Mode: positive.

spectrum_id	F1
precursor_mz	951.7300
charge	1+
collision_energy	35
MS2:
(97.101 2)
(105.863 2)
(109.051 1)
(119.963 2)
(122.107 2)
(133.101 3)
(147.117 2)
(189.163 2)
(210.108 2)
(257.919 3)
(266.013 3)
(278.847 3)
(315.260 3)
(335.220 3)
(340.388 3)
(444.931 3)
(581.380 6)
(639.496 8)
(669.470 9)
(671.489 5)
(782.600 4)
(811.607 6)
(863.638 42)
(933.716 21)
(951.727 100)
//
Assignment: Tentative composition C57H100NaO9+. Eluted at 8.2 min.
Fragment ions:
  97.101 = C7H13+
  147.117 = C11H15+
  335.220 = C18H32NaO4+
  581.380 = C34H54NaO6+
  639.496 = C39H68NaO5+
  671.489 = C41H67O7+
  863.638 = C52H88NaO8+ (C5H12O lost)
  933.716 = C57H98NaO8+ (H2O lost)
  951.727 = C57H100NaO9+ (precursor)

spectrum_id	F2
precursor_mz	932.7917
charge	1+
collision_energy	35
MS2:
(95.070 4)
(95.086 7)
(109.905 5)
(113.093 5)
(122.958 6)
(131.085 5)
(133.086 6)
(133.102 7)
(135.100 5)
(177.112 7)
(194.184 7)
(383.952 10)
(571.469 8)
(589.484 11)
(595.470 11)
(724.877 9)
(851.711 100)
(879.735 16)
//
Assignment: Low-mass fragments fit 131.085 C10H11+, 95.086 C7H11+. Eluted at 8.2 min.

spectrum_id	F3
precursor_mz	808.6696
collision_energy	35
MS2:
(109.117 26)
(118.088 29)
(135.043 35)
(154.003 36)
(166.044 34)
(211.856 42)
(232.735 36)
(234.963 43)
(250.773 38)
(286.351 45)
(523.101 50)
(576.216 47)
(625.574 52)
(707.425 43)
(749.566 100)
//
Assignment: Tentative composition C48H90NO8+. This scan alone may not settle the call. Much of the strong signal is not assigned to this ion. Eluted at 8.2 min.

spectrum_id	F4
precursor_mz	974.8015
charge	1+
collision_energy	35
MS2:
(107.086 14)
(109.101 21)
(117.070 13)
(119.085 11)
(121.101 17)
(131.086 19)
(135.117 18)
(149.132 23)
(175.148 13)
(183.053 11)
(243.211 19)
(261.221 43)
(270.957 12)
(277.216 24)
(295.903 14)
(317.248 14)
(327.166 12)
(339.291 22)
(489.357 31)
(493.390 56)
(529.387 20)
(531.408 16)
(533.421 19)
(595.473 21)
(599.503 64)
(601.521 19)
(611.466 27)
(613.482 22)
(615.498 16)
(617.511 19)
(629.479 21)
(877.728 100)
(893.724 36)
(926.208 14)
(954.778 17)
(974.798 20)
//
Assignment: Low-mass fragments fit 149.132 C11H17+, 135.117 C10H15+, 131.086 C10H11+, 121.101 C9H13+, 119.085 C9H11+, 117.070 C9H9+, 109.101 C8H13+, 107.086 C8H11+. Eluted at 8.2 min.

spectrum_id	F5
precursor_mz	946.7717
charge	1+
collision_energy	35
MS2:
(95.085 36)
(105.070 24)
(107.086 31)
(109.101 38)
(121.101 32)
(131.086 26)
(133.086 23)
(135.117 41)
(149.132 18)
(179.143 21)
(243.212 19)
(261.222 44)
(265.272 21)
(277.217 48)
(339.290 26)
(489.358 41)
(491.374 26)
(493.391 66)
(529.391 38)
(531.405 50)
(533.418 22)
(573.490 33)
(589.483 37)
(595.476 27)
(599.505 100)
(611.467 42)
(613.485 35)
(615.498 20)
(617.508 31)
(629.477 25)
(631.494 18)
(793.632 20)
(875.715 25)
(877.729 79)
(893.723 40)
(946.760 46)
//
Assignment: Tentative composition C57H104NO9+. Eluted at 8.2 min.
Fragment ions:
  95.085 = C7H11+
  105.070 = C8H9+
  107.086 = C8H11+
  109.101 = C8H13+
  121.101 = C9H13+
  131.086 = C10H11+
  135.117 = C10H15+
  149.132 = C11H17+
  179.143 = C12H19O+
  243.212 = C18H27+
  261.222 = C18H29O+
  277.217 = C18H29O2+
  339.290 = C21H39O3+
  489.358 = C30H49O5+
  491.374 = C30H51O5+
  493.391 = C30H53O5+
  529.391 = C33H53O5+
  531.405 = C33H55O5+
  573.490 = C37H65O4+
  589.483 = C37H65O5+
  595.476 = C32H67O9+
  599.505 = C39H67O4+
  615.498 = C39H67O5+
  629.477 = C39H65O6+
  631.494 = C39H67O6+
  875.715 = C57H95O6+ (H9NO3 lost)
  893.723 = C57H97O7+ (2 H2O + NH3 lost)
  946.760 = C57H104NO9+ (precursor)

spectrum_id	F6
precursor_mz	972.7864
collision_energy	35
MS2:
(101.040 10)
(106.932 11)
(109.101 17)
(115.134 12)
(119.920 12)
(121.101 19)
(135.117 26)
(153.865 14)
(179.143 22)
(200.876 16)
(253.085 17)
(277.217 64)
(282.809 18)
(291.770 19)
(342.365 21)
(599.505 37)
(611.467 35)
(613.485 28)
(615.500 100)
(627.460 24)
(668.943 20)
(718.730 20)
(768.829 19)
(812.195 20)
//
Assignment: Low-mass fragments fit 135.117 C10H15+, 121.101 C9H13+, 109.101 C8H13+. Eluted at 8.2 min.

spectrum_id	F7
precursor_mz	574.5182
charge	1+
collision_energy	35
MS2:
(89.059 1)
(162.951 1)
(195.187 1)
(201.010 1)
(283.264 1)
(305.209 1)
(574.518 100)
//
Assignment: A weak lead: Cer 35:1;O2, C35H69NO3, [M+Na]+. This ion alone may not settle the call. Estimated probability 0.57. Eluted at 8.2 min.
Fragment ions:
  283.264 = C18H35O2+
  305.209 = C17H30NaO3+
  574.518 = C35H69NNaO3+ (precursor)

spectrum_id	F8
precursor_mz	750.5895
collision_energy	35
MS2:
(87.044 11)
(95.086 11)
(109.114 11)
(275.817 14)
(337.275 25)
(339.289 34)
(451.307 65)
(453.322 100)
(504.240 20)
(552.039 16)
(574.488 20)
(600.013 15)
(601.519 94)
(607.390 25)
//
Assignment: Tentative composition C44H80NO8+. The spectrum may be mixed. Eluted at 8.2 min.
Fragment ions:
  87.044 = C4H7O2+
  95.086 = C7H11+
  337.275 = C21H37O3+
  339.289 = C21H39O3+
  451.307 = C26H43O6+
  453.322 = C26H45O6+
  601.519 = C39H69O4+ (C5H11NO4 lost)

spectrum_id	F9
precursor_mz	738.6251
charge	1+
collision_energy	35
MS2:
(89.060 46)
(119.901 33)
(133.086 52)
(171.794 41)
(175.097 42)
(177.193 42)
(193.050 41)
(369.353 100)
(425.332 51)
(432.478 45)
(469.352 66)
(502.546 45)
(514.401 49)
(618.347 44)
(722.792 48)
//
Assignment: Tentative composition C44H84NO7+. Eluted at 8.2 min.
Fragment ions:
  175.097 = C8H15O4+
  193.050 = C10H9O4+
  369.353 = C27H45+
  469.352 = C27H49O6+

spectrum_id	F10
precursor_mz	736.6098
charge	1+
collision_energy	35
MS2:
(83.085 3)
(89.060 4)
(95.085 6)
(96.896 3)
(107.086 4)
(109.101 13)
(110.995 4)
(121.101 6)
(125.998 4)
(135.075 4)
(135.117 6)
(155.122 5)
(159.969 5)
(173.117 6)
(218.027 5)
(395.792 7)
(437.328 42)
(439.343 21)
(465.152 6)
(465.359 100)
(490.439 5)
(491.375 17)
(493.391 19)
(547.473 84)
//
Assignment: Likely formula C44H78O7 ([M+NH4]+, ion C44H82NO7+). Estimated probability 0.84. Eluted at 8.2 min.
Fragment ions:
  95.085 = C7H11+
  109.101 = C8H13+
  121.101 = C9H13+
  135.117 = C10H15+
  173.117 = C9H17O3+
  437.328 = C26H45O5+
  439.343 = C26H47O5+
  465.359 = C28H49O5+
  491.375 = C30H51O5+
  493.391 = C30H53O5+
  547.473 = C35H63O4+ (C9H19NO3 lost)

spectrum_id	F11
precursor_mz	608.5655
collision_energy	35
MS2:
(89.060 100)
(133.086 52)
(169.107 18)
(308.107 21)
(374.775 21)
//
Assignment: Low-mass fragments fit 89.060 C4H9O2+. The spectrum may be mixed. Eluted at 8.2 min.

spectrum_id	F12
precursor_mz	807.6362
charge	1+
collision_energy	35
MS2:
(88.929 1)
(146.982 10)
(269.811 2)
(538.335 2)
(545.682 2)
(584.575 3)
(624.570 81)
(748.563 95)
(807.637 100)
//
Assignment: A weak lead: SM 40:2;O2, C45H89N2O6P, [M+Na]+. Estimated probability 0.50. Eluted at 8.2 min.
Fragment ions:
  146.982 = C2H5NaO4P+
  748.563 = C42H80NNaO6P+ (C3H9N lost)
  807.637 = C45H89N2NaO6P+ (precursor)

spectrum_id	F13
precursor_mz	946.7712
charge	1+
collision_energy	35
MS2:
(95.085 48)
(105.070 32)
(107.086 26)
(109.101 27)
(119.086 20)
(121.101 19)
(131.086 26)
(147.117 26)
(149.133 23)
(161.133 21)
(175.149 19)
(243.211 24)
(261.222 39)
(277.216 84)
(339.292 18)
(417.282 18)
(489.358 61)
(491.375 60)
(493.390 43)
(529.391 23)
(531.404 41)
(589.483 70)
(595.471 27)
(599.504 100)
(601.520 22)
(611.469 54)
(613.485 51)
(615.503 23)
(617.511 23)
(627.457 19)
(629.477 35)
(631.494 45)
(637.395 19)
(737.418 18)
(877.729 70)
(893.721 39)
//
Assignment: Tentative composition C57H104NO9+. Eluted at 8.3 min.
Fragment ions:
  95.085 = C7H11+
  105.070 = C8H9+
  107.086 = C8H11+
  109.101 = C8H13+
  119.086 = C9H11+
  121.101 = C9H13+
  131.086 = C10H11+
  147.117 = C11H15+
  149.133 = C11H17+
  161.133 = C12H17+
  175.149 = C13H19+
  243.211 = C18H27+
  261.222 = C18H29O+
  277.216 = C18H29O2+
  339.292 = C24H37N+•
  489.358 = C30H49O5+
  491.375 = C30H51O5+
  493.390 = C30H53O5+
  529.391 = C33H53O5+
  531.404 = C33H55O5+
  589.483 = C37H65O5+
  599.504 = C39H67O4+
  601.520 = C39H69O4+
  613.485 = C39H65O5+
  629.477 = C39H65O6+
  631.494 = C39H67O6+
  893.721 = C57H97O7+ (2 H2O + NH3 lost)

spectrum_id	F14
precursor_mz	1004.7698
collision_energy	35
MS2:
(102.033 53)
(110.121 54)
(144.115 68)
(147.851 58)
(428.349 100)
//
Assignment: Tentative composition C64H103NNaO6+. This ion alone may not settle the call. Estimated probability 0.70. Eluted at 8.3 min.
Fragment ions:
  102.033 = C7H4N+
  428.349 = C26H47NNaO2+

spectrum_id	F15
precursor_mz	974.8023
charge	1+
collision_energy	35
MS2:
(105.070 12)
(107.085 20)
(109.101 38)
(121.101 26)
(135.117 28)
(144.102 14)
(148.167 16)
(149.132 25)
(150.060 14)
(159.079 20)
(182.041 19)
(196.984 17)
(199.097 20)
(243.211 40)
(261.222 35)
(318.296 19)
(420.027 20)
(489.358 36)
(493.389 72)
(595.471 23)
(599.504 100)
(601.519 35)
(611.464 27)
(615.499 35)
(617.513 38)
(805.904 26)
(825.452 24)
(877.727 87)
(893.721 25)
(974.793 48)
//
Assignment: Low-mass fragments fit 149.132 C11H17+, 144.102 C7H14NO2+, 135.117 C10H15+, 121.101 C9H13+, 109.101 C8H13+, 107.085 C8H11+, 105.070 C8H9+. Eluted at 8.3 min.

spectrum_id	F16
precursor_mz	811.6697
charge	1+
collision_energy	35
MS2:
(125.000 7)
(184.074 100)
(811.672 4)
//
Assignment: Likely formula C47H91N2O6P ([M+H]+, ion C47H92N2O6P+). Estimated probability 0.88. Eluted at 8.3 min.
Fragment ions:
  125.000 = C2H6O4P+
  184.074 = C5H15NO4P+
  811.672 = C47H92N2O6P+ (precursor)

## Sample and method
Organism: Homo sapiens
Instrument: Obitrap ID-X Tribrid
Sample metadata: method: reversed-phase C18, positive ESI, lipidomics; decomposition stage: Fresh; clinical group: deceased body donor; time: 2-10 days (fresh, pre-placement); material: tibial bone
Project: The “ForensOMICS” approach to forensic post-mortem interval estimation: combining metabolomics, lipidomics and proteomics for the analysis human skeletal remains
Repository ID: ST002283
